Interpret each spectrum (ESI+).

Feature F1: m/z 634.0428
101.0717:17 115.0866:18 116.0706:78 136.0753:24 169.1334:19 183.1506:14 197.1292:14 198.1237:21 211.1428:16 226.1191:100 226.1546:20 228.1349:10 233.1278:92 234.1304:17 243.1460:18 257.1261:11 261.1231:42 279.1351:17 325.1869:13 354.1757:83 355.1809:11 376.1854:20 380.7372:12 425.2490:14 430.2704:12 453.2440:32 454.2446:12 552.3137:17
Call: Low-mass fragments fit 116.0706 C5H10NO2+, 115.0866 C5H11N2O+, 101.0717 C4H9N2O+. No confident formula. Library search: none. Retention time: 3.9 min.

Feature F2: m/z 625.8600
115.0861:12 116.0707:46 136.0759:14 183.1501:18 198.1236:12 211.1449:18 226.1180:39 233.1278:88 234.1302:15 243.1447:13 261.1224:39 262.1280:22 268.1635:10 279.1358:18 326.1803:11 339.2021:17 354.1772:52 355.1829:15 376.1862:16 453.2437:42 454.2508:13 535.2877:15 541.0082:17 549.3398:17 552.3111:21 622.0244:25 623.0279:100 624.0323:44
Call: Low-mass fragments fit 116.0707 C5H10NO2+, 115.0861 C5H11N2O+. No confident formula. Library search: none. Retention time: 3.9 min.

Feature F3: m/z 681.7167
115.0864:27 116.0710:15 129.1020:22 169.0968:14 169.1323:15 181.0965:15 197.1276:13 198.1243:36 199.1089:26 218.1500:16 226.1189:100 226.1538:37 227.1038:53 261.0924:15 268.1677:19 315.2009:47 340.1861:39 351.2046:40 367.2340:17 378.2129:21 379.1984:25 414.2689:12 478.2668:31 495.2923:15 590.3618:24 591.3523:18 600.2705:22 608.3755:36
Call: Low-mass fragments fit 116.0710 C5H10NO2+, 115.0864 C5H11N2O+. No confident formula. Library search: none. Retention time: 4.0 min.

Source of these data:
Organism: Homo sapiens
Mass spectrometer: maXis
Method: RPLC positive mode, maXis impact HD
Material: breast milk
Study: human breast milk metabolomics (positive mode)
